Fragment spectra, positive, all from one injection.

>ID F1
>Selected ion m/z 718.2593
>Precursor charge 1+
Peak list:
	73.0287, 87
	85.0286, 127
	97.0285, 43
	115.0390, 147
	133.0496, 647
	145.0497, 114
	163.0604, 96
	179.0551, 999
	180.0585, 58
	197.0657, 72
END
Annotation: Fragments with one fitting formula: 163.0604 C6H11O5+, 145.0497 C6H9O4+, 133.0496 C5H9O4+, 115.0390 C5H7O3+, 85.0286 C4H5O2+, 73.0287 C3H5O2+. Retention 19 s.

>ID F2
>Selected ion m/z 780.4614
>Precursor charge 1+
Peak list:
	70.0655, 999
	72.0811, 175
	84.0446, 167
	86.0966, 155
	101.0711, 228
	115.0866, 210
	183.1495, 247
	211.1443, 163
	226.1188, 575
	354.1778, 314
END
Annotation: Best ion formula, uncertain: C36H62N9O10+. Confidence 0.57. Retention 146 s.
Peak assignments: 226.1188 C10H16N3O3+; 211.1443 C11H19N2O2+; 183.1495 C10H19N2O+; 115.0866 C5H11N2O+; 101.0711 C4H9N2O+; 86.0966 C5H12N+; 84.0446 C4H6NO+; 72.0811 C4H10N+; 70.0655 C4H8N+

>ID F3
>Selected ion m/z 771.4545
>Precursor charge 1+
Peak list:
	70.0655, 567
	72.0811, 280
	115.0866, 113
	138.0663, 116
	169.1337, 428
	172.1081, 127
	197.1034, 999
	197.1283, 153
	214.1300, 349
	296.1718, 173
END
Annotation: Fragments with one fitting formula: 172.1081 C7H14N3O2+, 169.1337 C9H17N2O+, 138.0663 C6H8N3O+, 115.0866 C5H11N2O+, 72.0811 C4H10N+, 70.0655 C4H8N+. Possible markers: 70.0655 (proline immonium). Retention 154 s.

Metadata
Species: Homo sapiens
Instrument: Q Exactive
Material: human milk
Keywords: Human milk, Breastmilk
